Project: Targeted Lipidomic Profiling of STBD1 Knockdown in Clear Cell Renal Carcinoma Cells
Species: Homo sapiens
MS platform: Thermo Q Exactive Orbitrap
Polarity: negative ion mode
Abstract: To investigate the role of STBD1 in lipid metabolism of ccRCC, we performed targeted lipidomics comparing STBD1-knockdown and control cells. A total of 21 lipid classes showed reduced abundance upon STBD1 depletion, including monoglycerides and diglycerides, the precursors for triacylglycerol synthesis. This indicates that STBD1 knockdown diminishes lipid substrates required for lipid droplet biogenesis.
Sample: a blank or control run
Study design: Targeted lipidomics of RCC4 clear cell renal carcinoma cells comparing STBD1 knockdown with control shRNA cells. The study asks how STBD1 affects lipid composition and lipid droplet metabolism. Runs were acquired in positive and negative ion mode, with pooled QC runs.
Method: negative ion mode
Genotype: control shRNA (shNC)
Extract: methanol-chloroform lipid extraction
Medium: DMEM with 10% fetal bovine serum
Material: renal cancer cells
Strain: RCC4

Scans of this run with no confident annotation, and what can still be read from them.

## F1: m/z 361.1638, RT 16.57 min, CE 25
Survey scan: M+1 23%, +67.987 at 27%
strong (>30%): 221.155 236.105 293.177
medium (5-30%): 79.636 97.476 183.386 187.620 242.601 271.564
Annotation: Likely formula C17H26O4 ([M-H+HCOONa]-, ion C18H26NaO6-). This ion alone may not settle the call.

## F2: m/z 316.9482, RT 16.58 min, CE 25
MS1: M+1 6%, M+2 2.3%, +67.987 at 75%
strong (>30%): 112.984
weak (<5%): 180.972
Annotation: Reads as salt cluster ion (C5HO6F6Na2-).

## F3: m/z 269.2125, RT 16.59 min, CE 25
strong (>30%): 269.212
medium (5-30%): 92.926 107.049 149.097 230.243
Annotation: Composition C16H29O3-; not identified further. This scan alone may not settle the call. The spectrum may be mixed.

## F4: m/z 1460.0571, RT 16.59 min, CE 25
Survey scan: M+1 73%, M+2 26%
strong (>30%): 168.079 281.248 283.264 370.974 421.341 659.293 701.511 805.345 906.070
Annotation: Best ion formula, uncertain: C81H153O17P2-. This scan alone may not settle the call.

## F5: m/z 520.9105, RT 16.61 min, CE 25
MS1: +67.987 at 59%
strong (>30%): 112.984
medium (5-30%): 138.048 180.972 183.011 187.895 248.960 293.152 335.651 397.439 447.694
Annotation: Likely inorganic or metal-containing ion.

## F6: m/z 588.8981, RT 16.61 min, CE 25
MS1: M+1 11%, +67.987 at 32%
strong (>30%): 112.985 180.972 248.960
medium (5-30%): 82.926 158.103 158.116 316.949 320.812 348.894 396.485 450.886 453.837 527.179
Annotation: Likely inorganic or metal-containing ion.

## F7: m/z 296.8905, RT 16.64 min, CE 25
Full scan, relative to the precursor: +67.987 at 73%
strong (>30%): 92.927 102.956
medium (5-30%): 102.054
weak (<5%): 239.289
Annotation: Likely inorganic or metal-containing ion.

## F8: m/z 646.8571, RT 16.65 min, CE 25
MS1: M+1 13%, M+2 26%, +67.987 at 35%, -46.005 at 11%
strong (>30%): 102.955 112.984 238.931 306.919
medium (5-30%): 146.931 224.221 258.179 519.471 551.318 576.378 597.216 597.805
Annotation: Likely inorganic or metal-containing ion.

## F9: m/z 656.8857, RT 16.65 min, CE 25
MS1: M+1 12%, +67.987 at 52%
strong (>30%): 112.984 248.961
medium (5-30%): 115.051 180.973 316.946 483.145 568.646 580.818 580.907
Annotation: Likely inorganic or metal-containing ion.

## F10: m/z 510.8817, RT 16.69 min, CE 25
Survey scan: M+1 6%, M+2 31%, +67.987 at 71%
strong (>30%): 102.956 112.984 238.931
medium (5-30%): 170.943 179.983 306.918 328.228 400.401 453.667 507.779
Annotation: Likely inorganic or metal-containing ion.

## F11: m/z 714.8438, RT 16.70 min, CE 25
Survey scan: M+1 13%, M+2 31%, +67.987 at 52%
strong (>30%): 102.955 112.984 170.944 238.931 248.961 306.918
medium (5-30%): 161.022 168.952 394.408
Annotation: Reads as salt cluster ion (C10H10O20ClNa10-).

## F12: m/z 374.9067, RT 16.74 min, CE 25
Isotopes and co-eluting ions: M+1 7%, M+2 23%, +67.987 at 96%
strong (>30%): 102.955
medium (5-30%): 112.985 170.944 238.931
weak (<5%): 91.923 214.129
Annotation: Reads as salt cluster ion (C5H5O10ClNa5-).

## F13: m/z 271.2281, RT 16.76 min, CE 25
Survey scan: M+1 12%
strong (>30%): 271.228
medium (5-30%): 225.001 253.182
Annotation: Composition C16H31O3-; not identified further. This scan alone may not settle the call.

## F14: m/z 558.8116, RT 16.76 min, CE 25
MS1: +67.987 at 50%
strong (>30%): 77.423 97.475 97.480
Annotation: Likely inorganic or metal-containing ion. This scan alone may not settle the call.

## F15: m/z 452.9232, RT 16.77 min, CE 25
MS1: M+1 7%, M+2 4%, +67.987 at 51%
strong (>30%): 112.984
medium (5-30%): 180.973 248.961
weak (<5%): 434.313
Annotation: Likely inorganic or metal-containing ion.

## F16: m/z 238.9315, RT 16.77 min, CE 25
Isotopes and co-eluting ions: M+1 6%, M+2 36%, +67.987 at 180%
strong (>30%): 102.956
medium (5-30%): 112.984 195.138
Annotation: Likely inorganic or metal-containing ion. This scan alone may not settle the call.

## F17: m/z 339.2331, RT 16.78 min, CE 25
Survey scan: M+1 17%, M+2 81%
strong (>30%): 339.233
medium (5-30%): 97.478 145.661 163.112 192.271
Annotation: Composition C23H31O2-; not identified further. This scan alone may not settle the call.

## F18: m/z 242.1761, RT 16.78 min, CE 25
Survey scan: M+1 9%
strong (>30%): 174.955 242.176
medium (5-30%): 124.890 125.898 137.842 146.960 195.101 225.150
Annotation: Losses from the precursor: NH3 to 225.150. Best ion formula, uncertain: C13H24NO3-. The call may need more than this one scan.

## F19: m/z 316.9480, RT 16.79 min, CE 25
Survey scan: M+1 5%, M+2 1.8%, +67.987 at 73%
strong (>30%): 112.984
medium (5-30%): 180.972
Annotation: Reads as salt cluster ion (C5HO6F6Na2-).

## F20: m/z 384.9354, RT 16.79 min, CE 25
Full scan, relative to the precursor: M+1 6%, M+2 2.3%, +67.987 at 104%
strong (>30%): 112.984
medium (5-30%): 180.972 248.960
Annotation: Reads as salt cluster ion (C6O6F9Na2-).

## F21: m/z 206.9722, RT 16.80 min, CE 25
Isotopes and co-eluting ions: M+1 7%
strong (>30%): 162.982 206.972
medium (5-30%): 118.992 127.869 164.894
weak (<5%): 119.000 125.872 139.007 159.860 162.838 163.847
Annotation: Likely inorganic or metal-containing ion.

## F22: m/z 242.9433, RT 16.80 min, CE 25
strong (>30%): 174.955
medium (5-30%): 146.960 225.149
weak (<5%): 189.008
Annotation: Likely inorganic or metal-containing ion. This scan alone may not settle the call. The spectrum may be mixed.

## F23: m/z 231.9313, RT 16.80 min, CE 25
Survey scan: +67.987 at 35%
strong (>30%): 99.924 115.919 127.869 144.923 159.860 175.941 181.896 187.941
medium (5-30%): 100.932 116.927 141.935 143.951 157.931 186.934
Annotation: Likely inorganic or metal-containing ion.

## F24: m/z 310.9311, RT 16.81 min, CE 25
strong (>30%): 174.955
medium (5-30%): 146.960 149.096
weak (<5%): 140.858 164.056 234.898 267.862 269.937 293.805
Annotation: Likely inorganic or metal-containing ion. The spectrum may be mixed.

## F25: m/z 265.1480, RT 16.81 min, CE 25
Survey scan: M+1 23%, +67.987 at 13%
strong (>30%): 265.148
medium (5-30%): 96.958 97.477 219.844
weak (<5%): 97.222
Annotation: Likely inorganic or metal-containing ion. This scan alone may not settle the call.

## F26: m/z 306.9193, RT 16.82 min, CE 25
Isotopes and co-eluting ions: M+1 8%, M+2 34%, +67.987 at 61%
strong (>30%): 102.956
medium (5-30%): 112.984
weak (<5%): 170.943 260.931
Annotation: Likely inorganic or metal-containing ion.

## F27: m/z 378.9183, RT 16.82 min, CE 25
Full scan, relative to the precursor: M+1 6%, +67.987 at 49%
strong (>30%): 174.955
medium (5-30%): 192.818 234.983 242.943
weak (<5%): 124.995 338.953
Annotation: Likely inorganic or metal-containing ion.

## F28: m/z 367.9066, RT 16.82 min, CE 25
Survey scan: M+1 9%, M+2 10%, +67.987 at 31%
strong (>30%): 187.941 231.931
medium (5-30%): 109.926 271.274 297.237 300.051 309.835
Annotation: Likely inorganic or metal-containing ion.

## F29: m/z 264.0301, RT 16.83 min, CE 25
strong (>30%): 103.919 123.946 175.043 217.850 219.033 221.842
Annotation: Likely inorganic or metal-containing ion.
